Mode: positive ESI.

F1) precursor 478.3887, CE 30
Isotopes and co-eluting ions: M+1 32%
71.0855 : 1, 88.1118 : 100 C5H14N+
Call: Ion formula probably C29H52NO4+. Retention time: 1650 s.

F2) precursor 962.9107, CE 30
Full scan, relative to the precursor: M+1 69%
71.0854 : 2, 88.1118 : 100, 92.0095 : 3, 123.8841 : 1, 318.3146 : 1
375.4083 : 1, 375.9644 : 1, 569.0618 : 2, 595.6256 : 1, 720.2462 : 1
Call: Ion formula probably C61H120NO6+. Likely class: Glycerolipids. Retention time: 1648 s.

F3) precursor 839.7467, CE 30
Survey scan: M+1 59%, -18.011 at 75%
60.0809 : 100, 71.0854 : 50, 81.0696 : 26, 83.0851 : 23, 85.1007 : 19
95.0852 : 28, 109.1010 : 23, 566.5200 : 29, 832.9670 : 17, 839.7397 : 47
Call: Composition C53H100NaO5+; not identified further. This ion alone may not settle the call. Retention time: 1635 s.

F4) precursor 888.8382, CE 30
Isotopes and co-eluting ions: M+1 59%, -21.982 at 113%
69.0698 : 92 C5H9+, 71.0854 : 44 C5H11+, 81.0698 : 40 C6H9+, 83.0852 : 99 C6H11+, 85.1010 : 26 C6H13+
95.0853 : 34 C7H11+, 97.1008 : 85 C7H13+, 111.1166 : 53 C8H15+, 589.5576 : 100, 603.5347 : 34 C39H71O4+
Call: Composition C57H110NO5+; not identified further. Likely class: Glycerolipids. Retention time: 1637 s.

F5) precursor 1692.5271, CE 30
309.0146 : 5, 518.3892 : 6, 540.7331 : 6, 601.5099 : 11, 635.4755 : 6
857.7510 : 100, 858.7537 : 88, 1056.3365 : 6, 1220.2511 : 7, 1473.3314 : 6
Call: Ion formula probably C106H204NaO12+. This ion alone may not settle the call. Some main peaks are unassigned, so the spectrum may be mixed. Retention time: 1628 s.

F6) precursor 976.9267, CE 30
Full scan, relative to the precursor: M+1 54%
85.1009 : 6 C6H13+, 92.0103 : 8, 102.1275 : 100, 112.1158 : 2, 174.1465 : 2
271.2290 : 2, 355.3826 : 2, 694.7636 : 2
Call: Ion formula probably C62H122NO6+. Retention time: 1649 s.

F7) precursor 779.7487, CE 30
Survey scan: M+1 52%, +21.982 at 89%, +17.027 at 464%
57.0335 : 38 C3H5O+, 57.0700 : 95 C4H9+, 71.0855 : 100 C5H11+, 83.0855 : 5 C6H11+, 85.1009 : 73 C6H13+
95.0853 : 9 C7H11+, 97.1009 : 6 C7H13+, 99.1165 : 7 C7H15+, 109.1013 : 5 C8H13+, 523.5037 : 18
Call: Likely formula C50H98O5 ([M+H]+, ion C50H99O5+). Likely class: Glycerolipids. Retention time: 1634 s.

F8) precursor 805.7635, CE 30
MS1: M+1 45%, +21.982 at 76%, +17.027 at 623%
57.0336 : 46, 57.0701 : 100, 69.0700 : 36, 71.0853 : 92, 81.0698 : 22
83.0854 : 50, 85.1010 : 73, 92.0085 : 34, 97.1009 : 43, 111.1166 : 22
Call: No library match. Formula: undetermined. Low-mass fragments fit 111.1166 C8H15+, 97.1009 C7H13+, 85.1010 C6H13+, 83.0854 C6H11+, 81.0698 C6H9+, 71.0853 C5H11+, 69.0700 C5H9+, 57.0701 C4H9+, 57.0336 C3H5O+. Retention time: 1626 s.

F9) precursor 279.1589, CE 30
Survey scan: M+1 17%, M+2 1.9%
57.0699 : 5 C4H9+, 71.0855 : 6 C5H11+, 149.0230 : 100 C8H5O3+, 167.0336 : 4
Call: [M+H]+ of C16H22O4; best candidate, uncertain: MEHP, CCCCC(CC)COC(=O)c1ccccc1C(=O)O. Likely class: Benzene and substituted derivatives. Retention time: 1641 s.
Chance of each structure for C16H22O4 [M+H]+: MEHP, CCCCC(CC)COC(=O)c1ccccc1C(=O)O, p=0.66 | Octyl hydrogen phthalate, CCCCCCCCOC(=O)c1ccccc1C(=O)O, p=0.04 | none of these, p=0.30

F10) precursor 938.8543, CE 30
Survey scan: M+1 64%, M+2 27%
71.0854 : 47 C5H11+, 85.1011 : 36 C6H13+, 92.0082 : 27, 102.1274 : 100 C6H16N+, 187.9646 : 15
354.2008 : 17, 458.4334 : 16 C31H56NO+, 591.5685 : 36 C39H75O3+, 748.8889 : 19, 790.8919 : 17
Call: Ion formula probably C61H112NO5+. This ion alone may not settle the call. Retention time: 1636 s.

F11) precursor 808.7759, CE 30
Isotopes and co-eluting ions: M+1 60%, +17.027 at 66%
57.0700 : 36 C4H9+, 69.0698 : 12 C5H9+, 71.0854 : 34 C5H11+, 81.0698 : 22 C6H9+, 83.0855 : 17 C6H11+
85.1012 : 24 C6H13+, 95.0854 : 33 C7H11+, 109.1012 : 20 C8H13+, 240.2680 : 19 C16H34N+, 551.5001 : 100
Call: Ion formula probably C51H102NO5+. Retention time: 1635 s.

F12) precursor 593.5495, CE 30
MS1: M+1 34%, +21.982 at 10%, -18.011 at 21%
57.0701 : 62 C4H9+, 71.0854 : 100 C5H11+, 81.0698 : 32 C6H9+, 85.1009 : 54 C6H13+, 93.0364 : 40
95.0853 : 61 C7H11+, 109.1009 : 41 C8H13+, 309.3261 : 32, 310.3110 : 65, 593.5513 : 74 C38H73O4+ precursor
Call: Ion formula probably C38H73O4+. Retention time: 1647 s.

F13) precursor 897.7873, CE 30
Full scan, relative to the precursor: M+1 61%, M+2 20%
71.0854 : 12 C5H11+, 81.0698 : 16 C6H9+, 83.0852 : 10 C6H11+, 85.1010 : 10 C6H13+, 95.0852 : 18 C7H11+
591.5369 : 20, 613.5176 : 25, 615.5287 : 11, 627.5281 : 20, 897.7863 : 100 C56H106NaO6+ precursor
Call: Composition C56H106NaO6+; not identified further. Likely class: Glycerolipids. Retention time: 1648 s.

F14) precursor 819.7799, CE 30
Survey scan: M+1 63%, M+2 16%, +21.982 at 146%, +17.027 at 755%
57.0336 : 31 C3H5O+, 57.0700 : 100 C4H9+, 69.0697 : 54 C5H9+, 71.0854 : 98 C5H11+, 81.0698 : 23 C6H9+
83.0855 : 48 C6H11+, 85.1009 : 76 C6H13+, 95.0852 : 33 C7H11+, 97.1009 : 44 C7H13+, 563.5344 : 24
Call: Likely formula C53H102O5 ([M+H]+, ion C53H103O5+). Retention time: 1650 s.

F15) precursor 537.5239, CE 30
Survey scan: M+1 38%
57.0337 : 38 C3H5O+, 57.0700 : 100 C4H9+, 67.0541 : 5 C5H7+, 69.0698 : 7 C5H9+, 71.0854 : 90 C5H11+
81.0695 : 6 C6H9+, 83.0855 : 7 C6H11+, 85.1010 : 66 C6H13+, 95.0851 : 12 C7H11+, 109.1011 : 8 C8H13+
Call: Ion formula probably C35H69O3+. Retention time: 1633 s.

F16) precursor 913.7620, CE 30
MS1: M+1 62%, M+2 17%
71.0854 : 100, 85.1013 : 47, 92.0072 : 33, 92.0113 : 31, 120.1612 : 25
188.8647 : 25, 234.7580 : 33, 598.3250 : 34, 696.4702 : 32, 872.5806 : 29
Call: Ion formula probably C56H106KO6+. This ion alone may not settle the call. Some main peaks are unassigned, so the spectrum may be mixed. Retention time: 1647 s.

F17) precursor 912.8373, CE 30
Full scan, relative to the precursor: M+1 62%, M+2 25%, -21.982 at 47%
69.0699 : 10 C5H9+, 71.0854 : 100 C5H11+, 81.0697 : 10 C6H9+, 85.1009 : 82 C6H13+, 92.0090 : 22
117.0703 : 10 C9H9+, 205.0260 : 10, 283.2943 : 10, 317.0949 : 11, 565.5543 : 31 C37H73O3+
Call: Ion formula probably C59H110NO5+. This ion alone may not settle the call. Retention time: 1645 s.

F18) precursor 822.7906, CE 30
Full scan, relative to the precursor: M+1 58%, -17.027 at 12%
57.0335 : 34 C3H5O+, 57.0700 : 84 C4H9+, 69.0697 : 21 C5H9+, 71.0854 : 100 C5H11+, 83.0852 : 17 C6H11+
85.1010 : 77 C6H13+, 95.0852 : 14 C7H11+, 97.1009 : 20 C7H13+, 523.5058 : 19 C34H67O3+, 549.5316 : 23
Call: Ion formula probably C52H104NO5+. Retention time: 1630 s.

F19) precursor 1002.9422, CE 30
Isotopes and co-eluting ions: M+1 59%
85.1012 : 5 C6H13+, 92.0072 : 11, 102.1274 : 100, 105.0523 : 4, 170.8803 : 4
203.9818 : 5, 293.7900 : 5, 329.9007 : 5, 585.1530 : 5, 605.5937 : 5
Call: Ion formula probably C64H124NO6+. Retention time: 1640 s.

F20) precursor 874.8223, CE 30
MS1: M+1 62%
69.0697 : 70 C5H9+, 81.0697 : 100 C6H9+, 83.0852 : 79 C6H11+, 92.0073 : 53, 95.0851 : 95 C7H11+
97.1013 : 60 C7H13+, 121.1011 : 55 C9H13+, 575.5049 : 64, 591.5348 : 94 C38H71O4+, 603.5318 : 79 C39H71O4+
Call: Ion formula probably C56H108NO5+. Retention time: 1650 s.

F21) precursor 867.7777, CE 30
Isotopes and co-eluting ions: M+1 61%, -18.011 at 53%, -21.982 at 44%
71.0854 : 32 C5H11+, 81.0698 : 19 C6H9+, 85.1009 : 16 C6H13+, 92.0107 : 35, 95.0856 : 20 C7H11+
97.1011 : 20 C7H13+, 566.5242 : 23, 580.5349 : 34, 594.5478 : 27, 867.7764 : 100 C55H104NaO5+ precursor
Call: Ion formula probably C55H104NaO5+. Retention time: 1644 s.

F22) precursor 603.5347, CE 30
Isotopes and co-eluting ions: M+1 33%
57.0701 : 44 C4H9+, 67.0541 : 44 C5H7+, 69.0699 : 77 C5H9+, 81.0698 : 57 C6H9+, 83.0852 : 61 C6H11+
92.0103 : 100, 95.0853 : 89 C7H11+, 97.1009 : 56 C7H13+, 109.1011 : 41 C8H13+, 121.1011 : 56 C9H13+
Call: Ion formula probably C39H71O4+. Retention time: 1629 s.

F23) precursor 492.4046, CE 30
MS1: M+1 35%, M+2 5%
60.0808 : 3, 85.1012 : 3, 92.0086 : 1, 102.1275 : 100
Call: Ion formula probably C30H54NO4+. Retention time: 1637 s.

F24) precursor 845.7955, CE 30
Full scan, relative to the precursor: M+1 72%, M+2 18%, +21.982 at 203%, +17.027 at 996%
69.0699 : 97 C5H9+, 71.0854 : 55 C5H11+, 81.0699 : 34 C6H9+, 83.0852 : 100 C6H11+, 85.1009 : 55 C6H13+
92.0089 : 48, 95.0853 : 45 C7H11+, 97.1010 : 86 C7H13+, 109.1009 : 29 C8H13+, 325.6873 : 27
Call: Ion formula probably C55H105O5+. Likely class: Glycerolipids. Retention time: 1643 s.

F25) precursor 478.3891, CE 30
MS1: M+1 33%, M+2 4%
71.0854 : 1, 88.1118 : 100 C5H14N+
Call: Ion formula probably C29H52NO4+. Retention time: 1636 s.

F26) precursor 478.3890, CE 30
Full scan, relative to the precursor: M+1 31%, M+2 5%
71.0855 : 1, 88.1117 : 100 C5H14N+
Call: Ion formula probably C29H52NO4+. Retention time: 1643 s.

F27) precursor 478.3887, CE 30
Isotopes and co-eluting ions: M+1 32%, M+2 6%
88.1118 : 100 C5H14N+
Call: Ion formula probably C29H52NO4+. A better scan would help confirm this. Retention time: 1629 s.

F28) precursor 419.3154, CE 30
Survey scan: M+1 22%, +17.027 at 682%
57.0701 : 39 C4H9+, 71.0854 : 91 C5H11+, 85.1010 : 39 C6H13+, 92.0076 : 11, 92.0124 : 10
149.0233 : 100 C8H5O3+, 314.2559 : 8, 334.3573 : 9, 357.6927 : 8, 414.7627 : 7
Call: Likely formula C26H42O4 ([M+H]+, ion C26H43O4+). Likely class: Benzene and substituted derivatives. Retention time: 1636 s.
Chance of each structure for C26H42O4 [M+H]+: Diisononyl phthalate, CC(C)CCCCCCOC(=O)c1ccccc1C(=O)OCCCCCCC(C)C, p=0.30 | Bis(3,5,5-trimethylhexyl) phthalate, CC(CCOC(=O)c1ccccc1C(=O)OCCC(C)CC(C)(C)C)CC(C)(C)C, p=0.05 | bis(2,4-dimethylheptyl) benzene-1,2-dicarboxylate, CCCC(C)CC(C)COC(=O)c1ccccc1C(=O)OCC(C)CC(C)CCC, p=0.03 | none of these, p=0.62

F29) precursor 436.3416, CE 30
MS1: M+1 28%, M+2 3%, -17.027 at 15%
57.0699 : 11 C4H9+, 71.0855 : 16 C5H11+, 92.0066 : 5, 119.0283 : 1, 149.0229 : 100 C8H5O3+
167.0335 : 15 C8H7O4+, 199.8476 : 2, 280.0154 : 2, 287.7788 : 2, 406.0976 : 2
Call: Likely formula C26H42O4 ([M+NH4]+, ion C26H46NO4+). Likely class: Benzene and substituted derivatives. Retention time: 1647 s.
Chance of each structure for C26H42O4 [M+NH4]+: Dinonyl phthalate, CCCCCCCCCOC(=O)c1ccccc1C(=O)OCCCCCCCCC, p=0.11 | Octyl decyl phthalate, CCCCCCCCCCOC(=O)c1ccccc1C(=O)OCCCCCCCC, p=0.05 | 1-O-heptyl 2-O-undecyl benzene-1,2-dicarboxylate, CCCCCCCCCCCOC(=O)c1ccccc1C(=O)OCCCCCCC, p=0.04 | bis(2-ethylheptyl) benzene-1,2-dicarboxylate, CCCCCC(CC)COC(=O)c1ccccc1C(=O)OCC(CC)CCCCC, p=0.03 | none of these, p=0.77

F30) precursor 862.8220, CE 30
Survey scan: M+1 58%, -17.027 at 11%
69.0697 : 53 C5H9+, 71.0855 : 100 C5H11+, 81.0698 : 22 C6H9+, 83.0851 : 59 C6H11+, 85.1010 : 81 C6H13+
95.0853 : 27 C7H11+, 97.1009 : 56 C7H13+, 111.1164 : 24 C8H15+, 563.5363 : 77, 589.5568 : 22
Call: Ion formula probably C55H108NO5+. Retention time: 1646 s.

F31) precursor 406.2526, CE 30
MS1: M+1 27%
91.0540 : 1 C7H7+, 92.0090 : 2, 119.0854 : 2 C9H11+, 196.1120 : 2 C14H14N+, 391.2252 : 1
406.2523 : 100 C30H32N+ precursor
Call: [M+H]+ of C30H31N; best candidate, uncertain: diAMS, CC(C)(c1ccccc1)c1ccc(Nc2ccc(C(C)(C)c3ccccc3)cc2)cc1. Likely class: Benzene and substituted derivatives. Retention time: 1639 s.
Chance of each structure for C30H31N [M+H]+: diAMS, CC(C)(c1ccccc1)c1ccc(Nc2ccc(C(C)(C)c3ccccc3)cc2)cc1, p=0.68 | none of these, p=0.32

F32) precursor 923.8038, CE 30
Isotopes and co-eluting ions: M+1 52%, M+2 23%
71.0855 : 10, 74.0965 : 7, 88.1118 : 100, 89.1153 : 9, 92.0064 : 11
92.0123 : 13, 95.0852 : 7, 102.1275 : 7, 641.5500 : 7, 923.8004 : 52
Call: Composition C58H108NaO6+; not identified further. This ion alone may not settle the call. Some main peaks are unassigned, so the spectrum may be mixed. Retention time: 1637 s.

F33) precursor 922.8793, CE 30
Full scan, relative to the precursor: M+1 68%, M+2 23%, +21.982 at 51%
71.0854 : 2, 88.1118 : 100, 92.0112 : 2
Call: Ion formula probably C58H116NO6+. Retention time: 1632 s.

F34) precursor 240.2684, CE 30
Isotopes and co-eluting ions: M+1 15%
55.0542 : 7 C4H7+, 57.0698 : 3 C4H9+, 69.0695 : 13 C5H9+, 71.0854 : 3 C5H11+, 83.0852 : 8 C6H11+
97.1010 : 7 C7H13+, 102.1276 : 5 C6H16N+, 103.1308 : 5, 144.0419 : 3, 240.2685 : 100 C16H34N+ precursor
Call: Likely formula C16H33N ([M+H]+, ion C16H34N+). Retention time: 1634 s.
Chance of each structure for C16H33N [M+H]+: 2-decyl-6-methylpiperidine, CCCCCCCCCCC1CCCC(C)N1, p=0.24 | hexadec-7-en-1-amine, CCCCCCCCC=CCCCCCCN, p=0.09 | none of these, p=0.67

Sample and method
Source: Mus musculus
Acquired on: Thermo Q Exactive Orbitrap
Preparation in this study: Modified Folch extraction (methanol/chloroform/water 5:5:2) with internal standards; UHPLC on Accucore C30 column, Q Exactive Orbitrap, positive mode, full MS 200-2000 m/z with data-dependent MS2.
Sample metadata: genotype: wild type; material: differentiated adipocytes (cultured cells); dose: 100 uM; strain: 3T3-L1; time: 96 h; treatment: odd-chain fatty acid mix (FA 15:0, FA 17:0)
Title: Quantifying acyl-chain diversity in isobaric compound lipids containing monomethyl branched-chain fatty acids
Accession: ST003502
